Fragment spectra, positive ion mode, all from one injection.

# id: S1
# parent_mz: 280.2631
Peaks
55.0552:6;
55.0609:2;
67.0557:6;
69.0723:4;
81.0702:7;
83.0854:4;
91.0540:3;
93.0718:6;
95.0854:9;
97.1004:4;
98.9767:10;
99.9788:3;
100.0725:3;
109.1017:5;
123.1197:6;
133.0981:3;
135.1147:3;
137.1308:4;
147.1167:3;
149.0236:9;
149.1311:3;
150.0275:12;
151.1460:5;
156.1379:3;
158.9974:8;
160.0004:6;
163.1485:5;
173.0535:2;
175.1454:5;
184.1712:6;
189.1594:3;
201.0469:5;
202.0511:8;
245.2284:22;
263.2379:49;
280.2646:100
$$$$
A weak lead: FA 18:2 amide, C18H33NO, [M+H]+. RT 2.3 min.
Assigned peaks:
55.0552: C4H7+
81.0702: C6H9+
83.0854: C6H11+
91.0540: C7H7+
95.0854: C7H11+
97.1004: C7H13+
109.1017: C8H13+
147.1167: C11H15+
156.1379: C9H18NO+
163.1485: C12H19+
184.1712: C11H22NO+
245.2284: C18H29+
263.2379: C18H31O+
280.2646: C18H34NO+ (precursor)

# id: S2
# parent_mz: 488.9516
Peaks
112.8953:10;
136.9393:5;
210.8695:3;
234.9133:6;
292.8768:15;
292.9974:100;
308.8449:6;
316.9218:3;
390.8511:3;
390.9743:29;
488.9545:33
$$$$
Likely inorganic or metal-containing ion. RT 0.4 min.

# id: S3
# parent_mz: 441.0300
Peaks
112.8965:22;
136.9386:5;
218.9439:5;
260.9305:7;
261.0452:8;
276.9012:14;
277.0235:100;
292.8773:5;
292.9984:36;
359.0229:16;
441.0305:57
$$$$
Ranked ion formulas (unconfirmed): C12H18N4O8PS2+ (score 0.09, explains 80%). RT 0.4 min.

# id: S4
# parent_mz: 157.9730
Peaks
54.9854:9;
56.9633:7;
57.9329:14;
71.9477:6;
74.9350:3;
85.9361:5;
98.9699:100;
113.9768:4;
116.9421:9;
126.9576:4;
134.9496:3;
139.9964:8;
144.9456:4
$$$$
Likely inorganic or metal-containing ion. RT 0.1 min.

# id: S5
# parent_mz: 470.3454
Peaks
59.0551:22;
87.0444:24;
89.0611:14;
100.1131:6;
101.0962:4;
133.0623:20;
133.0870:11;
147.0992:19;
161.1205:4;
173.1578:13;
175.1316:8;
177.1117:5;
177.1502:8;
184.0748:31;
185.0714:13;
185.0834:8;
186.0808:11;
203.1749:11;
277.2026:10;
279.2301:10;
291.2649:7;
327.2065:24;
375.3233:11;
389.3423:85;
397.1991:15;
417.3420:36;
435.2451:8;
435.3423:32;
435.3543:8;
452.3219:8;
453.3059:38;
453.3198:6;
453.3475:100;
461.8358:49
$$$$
Low-mass fragments fit 100.1131 C6H14N+, 87.0444 C4H7O2+. RT 1.0 min.

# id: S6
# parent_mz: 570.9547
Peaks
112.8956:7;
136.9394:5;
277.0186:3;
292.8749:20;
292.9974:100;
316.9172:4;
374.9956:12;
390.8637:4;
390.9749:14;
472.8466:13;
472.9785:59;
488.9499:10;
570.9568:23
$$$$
Likely inorganic or metal-containing ion. RT 0.4 min.

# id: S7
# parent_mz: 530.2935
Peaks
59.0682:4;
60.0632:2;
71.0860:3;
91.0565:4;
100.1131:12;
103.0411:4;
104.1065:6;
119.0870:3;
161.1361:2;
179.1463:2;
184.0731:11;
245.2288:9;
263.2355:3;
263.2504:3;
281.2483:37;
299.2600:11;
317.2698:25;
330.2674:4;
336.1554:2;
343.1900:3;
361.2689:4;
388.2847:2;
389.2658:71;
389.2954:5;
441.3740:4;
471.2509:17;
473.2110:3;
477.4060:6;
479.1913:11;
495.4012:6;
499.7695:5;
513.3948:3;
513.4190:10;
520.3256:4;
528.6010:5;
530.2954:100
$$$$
Low-mass fragments fit 104.1065 C5H14NO+, 100.1131 C6H14N+. RT 1.4 min.

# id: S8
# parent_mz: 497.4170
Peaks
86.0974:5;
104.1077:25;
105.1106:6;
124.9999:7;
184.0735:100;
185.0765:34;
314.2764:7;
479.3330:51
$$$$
Low-mass fragments fit 104.1077 C5H14NO+, 86.0974 C5H12N+. RT 1.7 min.

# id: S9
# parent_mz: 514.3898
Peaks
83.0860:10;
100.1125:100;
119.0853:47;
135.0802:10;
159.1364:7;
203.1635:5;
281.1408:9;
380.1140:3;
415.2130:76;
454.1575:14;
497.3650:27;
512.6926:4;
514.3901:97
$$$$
Neutral losses: NH3 to 497.3650. Low-mass fragments fit 119.0853 C9H11+, 100.1125 C6H14N+, 83.0860 C6H11+. RT 0.7 min.

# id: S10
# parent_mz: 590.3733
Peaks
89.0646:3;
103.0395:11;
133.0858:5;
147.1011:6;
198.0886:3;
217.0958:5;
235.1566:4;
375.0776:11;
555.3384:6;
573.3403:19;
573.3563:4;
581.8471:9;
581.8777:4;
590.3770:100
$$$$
Best ion formula, uncertain: C26H56NO13+. The call may need more than this one scan. RT 0.4 min.

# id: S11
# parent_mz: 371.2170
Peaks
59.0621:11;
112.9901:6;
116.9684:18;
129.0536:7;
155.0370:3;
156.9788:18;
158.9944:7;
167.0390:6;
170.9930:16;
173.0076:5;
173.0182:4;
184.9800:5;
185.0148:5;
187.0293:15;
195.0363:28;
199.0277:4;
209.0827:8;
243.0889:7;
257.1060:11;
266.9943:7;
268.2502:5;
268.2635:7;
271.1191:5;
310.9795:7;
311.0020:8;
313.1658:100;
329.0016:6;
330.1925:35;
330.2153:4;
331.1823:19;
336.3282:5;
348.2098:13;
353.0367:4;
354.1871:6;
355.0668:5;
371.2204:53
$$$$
Ranked ion formulas (unconfirmed): C19H35N2OS2+ (score 0.14, explains 47%). RT 2.3 min.

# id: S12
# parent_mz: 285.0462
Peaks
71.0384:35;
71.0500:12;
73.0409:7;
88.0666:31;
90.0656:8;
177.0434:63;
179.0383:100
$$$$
Low-mass fragments fit 73.0409 C2H5N2O+, 71.0500 C4H7O+. RT 0.3 min.

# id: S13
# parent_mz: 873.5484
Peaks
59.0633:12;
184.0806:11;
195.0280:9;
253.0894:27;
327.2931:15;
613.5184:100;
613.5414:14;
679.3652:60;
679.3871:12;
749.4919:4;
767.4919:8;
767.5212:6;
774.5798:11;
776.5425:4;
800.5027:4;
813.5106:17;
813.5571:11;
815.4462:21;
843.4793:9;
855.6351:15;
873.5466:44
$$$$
Likely the lipid PI 37:4 (C46H81O13P, [M+H]+). RT 5.6 min.

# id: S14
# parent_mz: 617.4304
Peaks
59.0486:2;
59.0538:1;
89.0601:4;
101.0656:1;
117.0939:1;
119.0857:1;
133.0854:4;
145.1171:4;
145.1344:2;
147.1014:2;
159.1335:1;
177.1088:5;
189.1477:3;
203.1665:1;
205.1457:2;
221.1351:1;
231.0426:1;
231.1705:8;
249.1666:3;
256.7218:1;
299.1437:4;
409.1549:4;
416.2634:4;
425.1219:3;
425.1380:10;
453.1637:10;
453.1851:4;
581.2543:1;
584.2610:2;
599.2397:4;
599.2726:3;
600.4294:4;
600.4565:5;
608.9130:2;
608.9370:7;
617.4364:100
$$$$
Low-mass fragments fit 145.1344 C7H17N2O+, 119.0857 C9H11+, 89.0601 C4H9O2+, 59.0486 C3H7O+. RT 0.6 min.

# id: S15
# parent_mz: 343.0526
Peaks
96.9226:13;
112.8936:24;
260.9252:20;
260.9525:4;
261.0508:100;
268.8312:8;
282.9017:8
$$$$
Likely inorganic or metal-containing ion. RT 0.4 min.

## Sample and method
Sample origin: Homo sapiens
Study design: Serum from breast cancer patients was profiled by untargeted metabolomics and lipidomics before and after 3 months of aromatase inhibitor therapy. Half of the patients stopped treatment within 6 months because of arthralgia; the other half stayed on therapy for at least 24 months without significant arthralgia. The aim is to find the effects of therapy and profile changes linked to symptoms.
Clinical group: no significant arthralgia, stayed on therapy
Method: positive mode
Time: baseline
Treatment: before aromatase inhibitor therapy
Material: serum
Title: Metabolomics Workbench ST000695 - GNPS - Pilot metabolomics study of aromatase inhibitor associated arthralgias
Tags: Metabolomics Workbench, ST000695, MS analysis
